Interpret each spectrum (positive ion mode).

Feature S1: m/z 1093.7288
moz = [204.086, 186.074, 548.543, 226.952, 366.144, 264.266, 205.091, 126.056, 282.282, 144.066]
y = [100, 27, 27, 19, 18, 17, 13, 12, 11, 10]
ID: Tentatively GA2 d18:1/18:0, CCCCCCCCCCCCCC=CC(O)C(COC1OC(CO)C(OC2OC(CO)C(OC3OC(CO)C(O)C(O)C3NC(C)=O)C(O)C2O)C(O)C1O)NC(=O)CCCCCCCCCCCCCCCCC or a related isomer (C56H104N2O18, [M+H]+). Class: Sphingolipids. RT = 8.6 min.
Chance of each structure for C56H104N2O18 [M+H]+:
  GA2 d18:1/18:0, CCCCCCCCCCCCCC=CC(O)C(COC1OC(CO)C(OC2OC(CO)C(OC3OC(CO)C(O)C(O)C3NC(C)=O)C(O)C2O)C(O)C1O)NC(=O)CCCCCCCCCCCCCCCCC, p=39%
  GA2 d18:0/18:1, CCCCCCCCC=CCCCCCCCC(=O)NC(COC1OC(CO)C(OC2OC(CO)C(OC3OC(CO)C(O)C(O)C3NC(C)=O)C(O)C2O)C(O)C1O)C(O)CCCCCCCCCCCCCCC, p=13%
  CCCCCCCCCCCCCC=CC(O)C(COC1OC(CO)C(OC2OC(CO)C(O)C(OC3OC(CO)C(O)C(O)C3NC(C)=O)C2O)C(O)C1O)NC(=O)CCCCCCCCCCCCCCCCC, p=4%
  none of these, p=44%
Fragment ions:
  m/z 204.086 C8H14NO5+
  m/z 186.074 C8H12NO4+
  m/z 144.066 C6H10NO3+

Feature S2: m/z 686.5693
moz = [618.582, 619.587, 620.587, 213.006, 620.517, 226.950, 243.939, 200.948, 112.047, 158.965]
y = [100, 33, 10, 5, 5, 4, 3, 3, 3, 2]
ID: Likely inorganic or metal-containing ion. RT = 11.0 min

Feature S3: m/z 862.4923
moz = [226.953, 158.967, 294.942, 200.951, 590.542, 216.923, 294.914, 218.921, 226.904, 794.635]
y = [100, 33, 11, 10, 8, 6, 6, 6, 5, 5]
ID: Tentative composition C45H78KNO10P+. Another ion of the same compound would help confirm this. RT = 10.2 min.
Fragment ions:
  m/z 294.942 C9H5KO7P+

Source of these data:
Source given for the study: animalia
Mass spectrometer: maXis
Preparation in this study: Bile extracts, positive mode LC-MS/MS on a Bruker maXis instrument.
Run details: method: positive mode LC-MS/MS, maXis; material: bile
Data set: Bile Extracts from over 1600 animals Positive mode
